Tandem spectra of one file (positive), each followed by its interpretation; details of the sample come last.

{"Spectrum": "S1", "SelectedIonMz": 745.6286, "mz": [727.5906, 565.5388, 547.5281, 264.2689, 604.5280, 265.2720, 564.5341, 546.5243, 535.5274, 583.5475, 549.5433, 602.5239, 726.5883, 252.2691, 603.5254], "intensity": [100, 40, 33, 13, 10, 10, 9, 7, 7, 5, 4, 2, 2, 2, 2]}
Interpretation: Ion formula probably C42H85N2O8+. This ion alone may not settle the call. tR 6.6 min.

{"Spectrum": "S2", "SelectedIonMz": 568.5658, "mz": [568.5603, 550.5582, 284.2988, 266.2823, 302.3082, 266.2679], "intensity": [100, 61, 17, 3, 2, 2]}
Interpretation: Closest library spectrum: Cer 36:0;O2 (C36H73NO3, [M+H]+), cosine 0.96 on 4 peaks; too weak to name it. Candidate ion formulas, none certain: C36H74NO3+ 0.95. If right, neutral C36H73NO3, [M+H]+. Losses from the precursor: H2O to 550.5582. tR 7.7 min.

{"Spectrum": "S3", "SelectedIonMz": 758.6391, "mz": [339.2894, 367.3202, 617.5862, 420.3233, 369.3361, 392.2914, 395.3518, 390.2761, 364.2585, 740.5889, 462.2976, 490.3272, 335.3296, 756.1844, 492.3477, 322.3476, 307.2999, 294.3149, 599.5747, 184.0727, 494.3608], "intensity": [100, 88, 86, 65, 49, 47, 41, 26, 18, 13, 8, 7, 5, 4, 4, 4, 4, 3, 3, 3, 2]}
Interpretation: Candidate ion formulas, none certain: C44H89NO6P+ 0.76. If C44H89NO6P+: peaks explained: 617.5862 C41H77O3+, 490.3272 C25H49NO6P+, 462.2976 C23H45NO6P+, 420.3233 C22H47NO4P+, 395.3518 C25H47O3+, 392.2914 C20H43NO4P+, 390.2761 C20H41NO4P+, 369.3361 C23H45O3+, 367.3202 C23H43O3+, 339.2894 C21H39O3+, 335.3296 C23H43O+. tR 8.3 min.

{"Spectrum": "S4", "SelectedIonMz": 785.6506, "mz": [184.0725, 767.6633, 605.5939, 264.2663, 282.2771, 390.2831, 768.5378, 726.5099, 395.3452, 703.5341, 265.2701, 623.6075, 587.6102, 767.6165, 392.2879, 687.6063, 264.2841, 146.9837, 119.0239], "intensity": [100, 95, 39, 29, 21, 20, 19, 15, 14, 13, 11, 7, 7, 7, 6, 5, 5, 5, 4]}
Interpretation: Likely formula C45H89N2O6P ([M+H]+, ion C45H90N2O6P+). tR 8.9 min.

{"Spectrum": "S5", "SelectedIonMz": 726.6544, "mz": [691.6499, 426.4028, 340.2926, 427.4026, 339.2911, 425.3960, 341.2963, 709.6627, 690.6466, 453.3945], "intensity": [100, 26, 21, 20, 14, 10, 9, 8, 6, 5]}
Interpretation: Ion formula probably C44H88NO6+. A better scan would help confirm this. Confidence 0.68. tR 9.7 min.
Assigned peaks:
- 453.3945 C28H53O4+
- 339.2911 C21H39O3+

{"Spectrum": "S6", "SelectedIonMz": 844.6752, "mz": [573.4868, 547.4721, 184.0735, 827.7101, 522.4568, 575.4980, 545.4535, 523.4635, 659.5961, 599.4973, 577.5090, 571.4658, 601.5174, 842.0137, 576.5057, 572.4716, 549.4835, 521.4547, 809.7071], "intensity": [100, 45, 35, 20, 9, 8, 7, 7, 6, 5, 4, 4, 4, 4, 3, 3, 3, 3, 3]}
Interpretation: Ion formula probably C48H95NO8P+. Confidence 0.59. tR 9.9 min.
Assigned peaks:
- 659.5961 C43H79O4+ (loss of C5H16NO4P)
- 547.4721 C35H63O4+
- 184.0735 C5H15NO4P+

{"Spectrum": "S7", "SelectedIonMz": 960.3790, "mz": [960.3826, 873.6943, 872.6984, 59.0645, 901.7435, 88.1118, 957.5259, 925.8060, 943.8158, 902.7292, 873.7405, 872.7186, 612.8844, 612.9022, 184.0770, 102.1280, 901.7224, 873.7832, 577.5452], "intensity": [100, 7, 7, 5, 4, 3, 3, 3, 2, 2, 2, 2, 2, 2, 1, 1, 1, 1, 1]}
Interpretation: Small ions: 102.1280 C6H16N+, 88.1118 C5H14N+. tR 10.5 min.

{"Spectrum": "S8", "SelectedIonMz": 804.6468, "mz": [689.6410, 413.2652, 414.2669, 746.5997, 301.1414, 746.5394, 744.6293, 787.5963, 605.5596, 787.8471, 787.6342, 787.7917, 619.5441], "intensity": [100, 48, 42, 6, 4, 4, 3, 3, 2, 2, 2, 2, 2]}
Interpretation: Ion formula probably C45H91NO8P+. Likely class: Glycerophospholipids. Confidence 0.83. tR 11.2 min.
Assigned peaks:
- 413.2652 C19H42O7P+

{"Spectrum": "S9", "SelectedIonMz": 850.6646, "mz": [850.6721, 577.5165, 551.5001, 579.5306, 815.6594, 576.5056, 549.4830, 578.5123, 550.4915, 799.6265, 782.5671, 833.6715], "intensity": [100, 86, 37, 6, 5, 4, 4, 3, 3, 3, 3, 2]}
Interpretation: Ion formula probably C50H93NO7P+. This spectrum alone may not be enough to confirm it. Confidence 0.67. tR 12.5 min.
Assigned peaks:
- 850.6721 C50H93NO7P+ (precursor)
- 577.5165 C37H69O4+

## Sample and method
Organism: Mus musculus
Sample: treatment: control diet; material: sciatic nerve; strain: C57BL/6; time: 16 weeks of age
Data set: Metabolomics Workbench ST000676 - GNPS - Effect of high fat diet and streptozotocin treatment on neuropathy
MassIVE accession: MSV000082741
